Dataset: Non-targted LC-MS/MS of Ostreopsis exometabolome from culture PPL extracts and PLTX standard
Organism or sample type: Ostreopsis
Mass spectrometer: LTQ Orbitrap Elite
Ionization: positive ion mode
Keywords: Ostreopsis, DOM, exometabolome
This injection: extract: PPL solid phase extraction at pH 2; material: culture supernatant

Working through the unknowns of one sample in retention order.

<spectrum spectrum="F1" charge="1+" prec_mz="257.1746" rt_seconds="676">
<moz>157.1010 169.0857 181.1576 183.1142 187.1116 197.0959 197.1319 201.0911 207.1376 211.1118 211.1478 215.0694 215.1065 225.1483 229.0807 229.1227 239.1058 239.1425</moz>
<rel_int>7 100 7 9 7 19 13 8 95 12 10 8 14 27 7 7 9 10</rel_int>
<annotation>"C12H13+" "C9H13O3+ (loss of C5H12O)" "C12H21O+ (loss of C2H4O3)" "" "C13H15O+ (loss of CH10O3)" "" "" "" "C13H19O2+ (loss of CH6O2)" "" "" "" "" "C13H21O3+ (loss of CH4O)" "" "" "" ""</annotation>
</spectrum>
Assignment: C14H25O4+; most likely C14H24O4 as [M+H]+. No structure assigned.

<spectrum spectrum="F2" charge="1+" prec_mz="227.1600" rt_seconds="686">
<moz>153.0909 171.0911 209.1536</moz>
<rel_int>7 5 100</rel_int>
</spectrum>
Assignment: Formula: undetermined. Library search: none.

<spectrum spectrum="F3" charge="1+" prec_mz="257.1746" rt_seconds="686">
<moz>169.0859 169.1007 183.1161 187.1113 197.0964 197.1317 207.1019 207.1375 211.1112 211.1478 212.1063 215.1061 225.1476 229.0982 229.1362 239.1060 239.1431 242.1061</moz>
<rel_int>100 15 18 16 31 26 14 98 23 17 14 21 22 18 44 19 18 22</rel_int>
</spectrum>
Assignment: C14H25O4+; most likely C14H24O4 as [M+H]+. No structure assigned.

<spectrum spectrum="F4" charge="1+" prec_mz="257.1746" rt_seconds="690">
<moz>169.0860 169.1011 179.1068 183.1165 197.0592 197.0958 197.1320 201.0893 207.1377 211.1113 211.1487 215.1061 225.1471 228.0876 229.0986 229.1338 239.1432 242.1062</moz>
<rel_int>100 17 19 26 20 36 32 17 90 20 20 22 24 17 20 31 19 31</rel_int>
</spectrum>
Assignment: C14H25O4+; most likely C14H24O4 as [M+H]+. No structure assigned.

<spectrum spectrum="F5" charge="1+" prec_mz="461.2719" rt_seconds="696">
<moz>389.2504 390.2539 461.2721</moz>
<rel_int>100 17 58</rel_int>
<annotation>"C18H38NaO7+ (loss of C3H4O2)" "" "C21H42NaO9+ (precursor)"</annotation>
</spectrum>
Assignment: C21H42NaO9+; most likely C21H42O9 as [M+Na]+. No structure assigned.
Candidates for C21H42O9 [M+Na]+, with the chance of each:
- 0.24 CC(O)COC(C)COC(C)COC(C)COC(C)COC(C)COCCC(=O)O
- 0.11 CC(O)COC(C)COC(C)COC(C)COC(C)COC(C)COC(C)C(=O)O (in silico)
- 0.65 other

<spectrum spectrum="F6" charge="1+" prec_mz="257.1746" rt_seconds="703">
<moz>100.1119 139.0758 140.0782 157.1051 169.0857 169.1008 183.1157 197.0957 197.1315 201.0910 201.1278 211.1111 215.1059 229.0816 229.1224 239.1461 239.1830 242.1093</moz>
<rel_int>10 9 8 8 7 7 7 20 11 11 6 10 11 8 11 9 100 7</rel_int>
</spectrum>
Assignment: Tentative composition C14H25O4+. This ion alone may not settle the call.

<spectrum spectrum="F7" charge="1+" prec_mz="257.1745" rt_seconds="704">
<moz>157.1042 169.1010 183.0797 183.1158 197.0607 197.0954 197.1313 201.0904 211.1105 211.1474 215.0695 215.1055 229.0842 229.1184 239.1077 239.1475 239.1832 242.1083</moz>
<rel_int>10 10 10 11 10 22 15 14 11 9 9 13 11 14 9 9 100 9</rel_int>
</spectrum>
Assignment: Tentative composition C14H25O4+. This ion alone may not settle the call.

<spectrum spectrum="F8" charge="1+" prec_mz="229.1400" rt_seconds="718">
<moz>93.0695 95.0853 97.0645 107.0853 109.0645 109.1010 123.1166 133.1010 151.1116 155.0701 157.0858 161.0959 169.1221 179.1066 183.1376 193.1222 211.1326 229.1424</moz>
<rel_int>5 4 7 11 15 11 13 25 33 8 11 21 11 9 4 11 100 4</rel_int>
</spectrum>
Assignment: Small ions: 157.0858 C8H13O3+, 155.0701 C8H11O3+. Formula: undetermined. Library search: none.

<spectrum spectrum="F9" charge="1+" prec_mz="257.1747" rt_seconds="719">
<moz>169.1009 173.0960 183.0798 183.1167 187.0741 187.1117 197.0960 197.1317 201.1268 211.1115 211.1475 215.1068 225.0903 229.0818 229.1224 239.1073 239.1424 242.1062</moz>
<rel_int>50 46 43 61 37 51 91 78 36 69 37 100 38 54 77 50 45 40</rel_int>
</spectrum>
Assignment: Tentative composition C14H25O4+. The call may need more than this one scan.

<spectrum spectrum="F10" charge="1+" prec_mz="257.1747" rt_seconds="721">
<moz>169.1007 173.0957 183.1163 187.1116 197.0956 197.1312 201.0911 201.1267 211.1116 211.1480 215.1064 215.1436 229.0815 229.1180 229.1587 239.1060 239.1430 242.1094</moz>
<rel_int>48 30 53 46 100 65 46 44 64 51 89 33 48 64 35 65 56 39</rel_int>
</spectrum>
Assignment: Tentative composition C14H25O4+. The call may need more than this one scan.

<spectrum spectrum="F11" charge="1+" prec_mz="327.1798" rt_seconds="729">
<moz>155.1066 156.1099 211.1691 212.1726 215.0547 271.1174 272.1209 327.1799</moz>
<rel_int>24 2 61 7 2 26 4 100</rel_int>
<annotation>"C9H15O2+" "" "C13H23O2+" "" "" "C13H19O6+ (loss of C4H8)" "" "C17H27O6+ (precursor)"</annotation>
</spectrum>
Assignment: Tentative composition C17H27O6+. This ion alone may not settle the call.

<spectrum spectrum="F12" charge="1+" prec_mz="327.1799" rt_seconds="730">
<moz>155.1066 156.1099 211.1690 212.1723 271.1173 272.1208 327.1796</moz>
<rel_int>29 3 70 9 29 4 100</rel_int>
<annotation>"C9H15O2+" "" "C13H23O2+" "" "C13H19O6+ (loss of C4H8)" "" "C17H27O6+ (precursor)"</annotation>
</spectrum>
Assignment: Tentative composition C17H27O6+. This ion alone may not settle the call.

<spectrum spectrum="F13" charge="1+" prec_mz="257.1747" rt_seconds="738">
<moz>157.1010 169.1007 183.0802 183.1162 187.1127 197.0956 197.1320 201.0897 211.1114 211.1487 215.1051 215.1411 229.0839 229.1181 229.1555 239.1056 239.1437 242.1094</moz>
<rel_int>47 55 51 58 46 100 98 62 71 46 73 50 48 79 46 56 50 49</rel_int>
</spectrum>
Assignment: Tentative composition C14H25O4+. The call may need more than this one scan.

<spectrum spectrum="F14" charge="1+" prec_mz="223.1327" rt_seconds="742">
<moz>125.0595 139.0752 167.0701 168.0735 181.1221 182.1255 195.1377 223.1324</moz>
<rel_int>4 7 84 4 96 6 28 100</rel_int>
<annotation>"C7H9O2+ (loss of C6H10O)" "C8H11O2+ (loss of C5H8O)" "C9H11O3+ (loss of C4H8)" "" "C11H17O2+ (loss of C2H2O)" "" "C12H19O2+ (loss of CO)" "C13H19O3+ (precursor)"</annotation>
</spectrum>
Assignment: C13H19O3+; most likely C13H18O3 as [M+H]+. No structure assigned.

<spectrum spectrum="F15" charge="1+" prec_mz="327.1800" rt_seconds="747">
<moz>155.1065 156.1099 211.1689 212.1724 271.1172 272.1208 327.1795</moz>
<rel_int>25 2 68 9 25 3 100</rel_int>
<annotation>"C9H15O2+" "" "C13H23O2+" "" "C13H19O6+ (loss of C4H8)" "" "C17H27O6+ (precursor)"</annotation>
</spectrum>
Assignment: C17H27O6+; most likely C17H26O6 as [M+H]+. No structure assigned. This scan alone may not settle the call.

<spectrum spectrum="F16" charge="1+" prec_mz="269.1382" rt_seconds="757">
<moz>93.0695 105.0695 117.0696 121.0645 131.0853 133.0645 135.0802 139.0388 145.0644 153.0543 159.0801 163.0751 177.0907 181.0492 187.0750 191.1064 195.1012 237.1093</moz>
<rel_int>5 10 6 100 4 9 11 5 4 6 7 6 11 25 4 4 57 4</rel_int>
<annotation>"C7H9+" "C8H9+" "C9H9+" "C8H9O+" "" "C9H9O+" "C9H11O+" "C7H7O3+" "" "C8H9O3+" "C11H11O+" "C10H11O2+" "C11H13O2+ (loss of C3H8O3)" "C9H9O4+ (loss of C5H12O)" "C12H11O2+ (loss of C2H10O3)" "" "C11H15O3+ (loss of C3H6O2)" ""</annotation>
</spectrum>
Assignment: C14H21O5+; most likely C14H20O5 as [M+H]+. No structure assigned.

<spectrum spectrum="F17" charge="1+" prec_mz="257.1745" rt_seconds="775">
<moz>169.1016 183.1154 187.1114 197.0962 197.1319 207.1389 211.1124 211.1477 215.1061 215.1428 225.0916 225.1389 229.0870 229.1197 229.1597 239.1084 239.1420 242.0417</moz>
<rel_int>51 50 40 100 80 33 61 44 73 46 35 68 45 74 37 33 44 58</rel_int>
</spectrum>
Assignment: Tentative composition C14H25O4+. The call may need more than this one scan.

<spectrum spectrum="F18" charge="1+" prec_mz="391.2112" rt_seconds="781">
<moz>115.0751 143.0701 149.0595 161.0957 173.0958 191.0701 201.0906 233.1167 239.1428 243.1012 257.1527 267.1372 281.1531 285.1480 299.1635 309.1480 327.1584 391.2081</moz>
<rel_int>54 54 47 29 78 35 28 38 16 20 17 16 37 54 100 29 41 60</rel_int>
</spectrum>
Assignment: Ranked ion formulas (unconfirmed): C22H31O6+ (93% of fragment height). Under C22H31O6+: peaks explained: 327.1584 C20H23O4+, 309.1480 C20H21O3+, 299.1635 C19H23O3+, 285.1480 C18H21O3+, 281.1531 C19H21O2+, 257.1527 C17H21O2+, 243.1012 C15H15O3+, 239.1428 C17H19O+, 233.1167 C14H17O3+, 201.0906 C13H13O2+, 191.0701 C11H11O3+, 173.0958 C12H13O+, 161.0957 C11H13O+, 149.0595 C9H9O2+, 143.0701 C7H11O3+, 115.0751 C6H11O2+. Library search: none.

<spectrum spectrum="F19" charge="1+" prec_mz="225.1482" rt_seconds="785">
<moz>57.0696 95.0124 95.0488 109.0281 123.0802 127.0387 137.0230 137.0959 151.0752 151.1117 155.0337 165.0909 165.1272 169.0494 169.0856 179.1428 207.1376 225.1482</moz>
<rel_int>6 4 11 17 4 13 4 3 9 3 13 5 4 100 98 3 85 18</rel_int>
<annotation>"C4H9+" "" "C6H7O+" "C6H5O2+" "" "C6H7O3+ (loss of C7H14)" "" "" "C9H11O2+ (loss of C4H10O)" "" "" "C10H13O2+ (loss of C3H8O)" "C11H17O+ (loss of C2H4O2)" "" "C9H13O3+ (loss of C4H8)" "" "C13H19O2+ (loss of H2O)" "C13H21O3+ (precursor)"</annotation>
</spectrum>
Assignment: C13H21O3+; most likely C13H20O3 as [M+H]+. No structure assigned.

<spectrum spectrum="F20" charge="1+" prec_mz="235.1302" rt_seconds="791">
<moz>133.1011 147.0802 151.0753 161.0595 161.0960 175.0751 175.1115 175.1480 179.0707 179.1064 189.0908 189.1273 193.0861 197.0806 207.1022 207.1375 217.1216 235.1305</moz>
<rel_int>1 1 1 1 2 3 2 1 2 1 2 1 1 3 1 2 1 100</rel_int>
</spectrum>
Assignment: Tentative composition C12H20NaO3+. The call may need more than this one scan.

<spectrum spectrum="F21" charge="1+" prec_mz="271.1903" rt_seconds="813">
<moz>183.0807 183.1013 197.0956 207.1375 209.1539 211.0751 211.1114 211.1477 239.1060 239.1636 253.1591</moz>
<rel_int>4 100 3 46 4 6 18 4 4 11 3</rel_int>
<annotation>"" "C10H15O3+ (loss of C5H12O)" "" "C13H19O2+ (loss of C2H8O2)" "C13H21O2+ (loss of C2H6O2)" "" "" "" "" "C14H23O3+ (loss of CH4O)" ""</annotation>
</spectrum>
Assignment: Tentative composition C15H27O4+. This scan alone may not settle the call.

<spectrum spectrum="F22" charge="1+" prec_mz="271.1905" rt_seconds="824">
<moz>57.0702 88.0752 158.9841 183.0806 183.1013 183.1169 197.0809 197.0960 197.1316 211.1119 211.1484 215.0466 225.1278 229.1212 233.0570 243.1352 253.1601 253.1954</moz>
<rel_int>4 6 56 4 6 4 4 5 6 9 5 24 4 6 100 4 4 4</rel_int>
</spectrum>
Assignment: The ion is C15H27O4+. This scan alone may not settle the call.

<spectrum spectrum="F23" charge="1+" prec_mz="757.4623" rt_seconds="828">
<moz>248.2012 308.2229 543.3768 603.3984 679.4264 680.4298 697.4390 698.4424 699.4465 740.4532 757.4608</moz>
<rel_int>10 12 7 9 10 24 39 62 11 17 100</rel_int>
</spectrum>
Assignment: Tentative composition C42H65N2O10+. This scan alone may not settle the call.

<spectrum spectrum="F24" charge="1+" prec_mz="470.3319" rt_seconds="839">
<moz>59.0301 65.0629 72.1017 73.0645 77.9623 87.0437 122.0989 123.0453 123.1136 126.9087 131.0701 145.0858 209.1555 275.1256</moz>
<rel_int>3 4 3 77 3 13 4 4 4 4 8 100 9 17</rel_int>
<annotation>"" "" "" "C4H9O+" "" "C4H7O2+" "" "" "" "" "C6H11O3+" "C7H13O3+" "" ""</annotation>
</spectrum>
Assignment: C22H48NO9+; most likely C22H44O9 as [M+NH4]+. No structure assigned.

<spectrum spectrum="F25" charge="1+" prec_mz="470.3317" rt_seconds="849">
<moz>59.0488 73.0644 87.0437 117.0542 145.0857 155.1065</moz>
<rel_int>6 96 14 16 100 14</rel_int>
<annotation>"C3H7O+" "C4H9O+" "C4H7O2+" "C5H9O3+" "C7H13O3+" "C9H15O2+"</annotation>
</spectrum>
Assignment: C22H48NO9+; most likely C22H44O9 as [M+NH4]+. No structure assigned.
